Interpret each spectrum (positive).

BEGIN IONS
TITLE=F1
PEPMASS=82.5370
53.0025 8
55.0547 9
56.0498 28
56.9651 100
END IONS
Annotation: Not annotated. Eluted at 14.3 min.

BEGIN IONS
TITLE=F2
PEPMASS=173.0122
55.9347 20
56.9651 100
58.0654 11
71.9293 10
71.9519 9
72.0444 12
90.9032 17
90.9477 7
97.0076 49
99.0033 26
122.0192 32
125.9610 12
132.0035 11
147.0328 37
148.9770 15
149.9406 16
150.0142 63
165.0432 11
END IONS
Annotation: By mass alone: 72.0444 C3H6NO+. Eluted at 7.7 min.

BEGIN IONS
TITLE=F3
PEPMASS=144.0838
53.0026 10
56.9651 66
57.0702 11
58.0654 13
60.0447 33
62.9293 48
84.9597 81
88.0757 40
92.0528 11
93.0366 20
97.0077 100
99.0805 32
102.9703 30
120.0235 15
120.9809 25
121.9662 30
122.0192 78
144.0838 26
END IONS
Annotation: By mass alone: 58.0654 C3H8N+, 57.0702 C4H9+. Eluted at 0.8 min.

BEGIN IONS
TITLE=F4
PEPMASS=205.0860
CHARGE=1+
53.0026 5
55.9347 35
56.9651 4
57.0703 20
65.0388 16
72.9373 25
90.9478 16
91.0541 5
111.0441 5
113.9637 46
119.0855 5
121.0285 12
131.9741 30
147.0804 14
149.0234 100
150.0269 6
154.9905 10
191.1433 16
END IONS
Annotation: The ion is C12H13O3+. Some main peaks are unassigned, so the spectrum may be mixed. Eluted at 13.3 min.

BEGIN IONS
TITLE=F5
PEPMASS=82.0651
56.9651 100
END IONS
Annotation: Ion formula probably C5H8N+. May be an in-source fragment. Some main peaks are unassigned, so the spectrum may be mixed. Eluted at 11.6 min.

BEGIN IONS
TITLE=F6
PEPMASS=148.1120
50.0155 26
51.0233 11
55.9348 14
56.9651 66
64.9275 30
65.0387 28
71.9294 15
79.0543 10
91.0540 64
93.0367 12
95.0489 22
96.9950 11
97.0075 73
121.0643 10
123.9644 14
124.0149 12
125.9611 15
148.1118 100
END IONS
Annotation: Ion formula probably C10H14N+. Some main peaks are unassigned, so the spectrum may be mixed. Eluted at 3.9 min.

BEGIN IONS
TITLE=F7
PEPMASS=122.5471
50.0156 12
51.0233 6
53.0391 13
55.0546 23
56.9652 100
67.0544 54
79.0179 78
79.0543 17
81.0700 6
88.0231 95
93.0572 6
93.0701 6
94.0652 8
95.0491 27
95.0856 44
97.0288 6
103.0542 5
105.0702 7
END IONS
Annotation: Unknown. Eluted at 9.1 min.

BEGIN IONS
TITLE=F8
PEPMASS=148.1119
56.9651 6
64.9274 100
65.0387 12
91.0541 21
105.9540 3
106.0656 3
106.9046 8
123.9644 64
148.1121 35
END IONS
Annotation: By mass alone: 91.0541 C7H7+, 65.0387 C5H5+. Possible markers: 91.0541 (benzyl or tropylium). Eluted at 13.5 min.

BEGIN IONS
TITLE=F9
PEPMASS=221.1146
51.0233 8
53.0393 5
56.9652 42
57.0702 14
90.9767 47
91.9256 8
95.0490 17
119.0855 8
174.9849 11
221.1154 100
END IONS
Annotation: By mass alone: 57.0702 C4H9+, 53.0393 C4H5+, 51.0233 C4H3+. Eluted at 9.0 min.

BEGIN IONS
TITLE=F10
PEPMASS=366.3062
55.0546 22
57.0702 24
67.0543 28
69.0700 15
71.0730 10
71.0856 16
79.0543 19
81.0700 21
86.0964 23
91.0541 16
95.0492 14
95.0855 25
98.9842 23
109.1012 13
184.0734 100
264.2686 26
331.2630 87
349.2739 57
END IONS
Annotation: By mass alone: 109.1012 C8H13+, 95.0855 C7H11+, 91.0541 C7H7+, 86.0964 C5H12N+, 81.0700 C6H9+, 79.0543 C6H7+, 71.0856 C5H11+, 69.0700 C5H9+, 67.0543 C5H7+, 57.0702 C4H9+, 55.0546 C4H7+. Possible markers: 91.0541 (benzyl or tropylium). Eluted at 13.6 min.

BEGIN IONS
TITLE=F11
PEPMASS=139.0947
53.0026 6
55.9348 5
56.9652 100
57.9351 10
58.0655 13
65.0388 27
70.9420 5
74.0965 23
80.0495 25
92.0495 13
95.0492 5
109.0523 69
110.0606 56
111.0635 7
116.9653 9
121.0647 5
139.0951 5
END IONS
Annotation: The ion is C8H12NO+. The selected precursor is its M+1 isotope peak. Confidence 0.92. Eluted at 8.5 min.

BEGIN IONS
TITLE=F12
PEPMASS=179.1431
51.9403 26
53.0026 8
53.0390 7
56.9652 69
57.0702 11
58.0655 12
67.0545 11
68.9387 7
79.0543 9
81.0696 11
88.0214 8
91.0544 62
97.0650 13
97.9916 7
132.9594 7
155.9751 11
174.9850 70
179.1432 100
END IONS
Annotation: C12H19O+; most likely C12H18O as [M+H]+. No structure assigned. Eluted at 8.1 min.

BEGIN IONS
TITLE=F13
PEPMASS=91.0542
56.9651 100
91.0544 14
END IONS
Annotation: Ion formula probably C7H7+. May be an in-source fragment. Some main peaks are unassigned, so the spectrum may be mixed. Eluted at 7.5 min.

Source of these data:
Organism or sample type: Homo sapiens
Acquired on: Q Exactive
Material: plasma
Clinical group: first episode psychosis
Data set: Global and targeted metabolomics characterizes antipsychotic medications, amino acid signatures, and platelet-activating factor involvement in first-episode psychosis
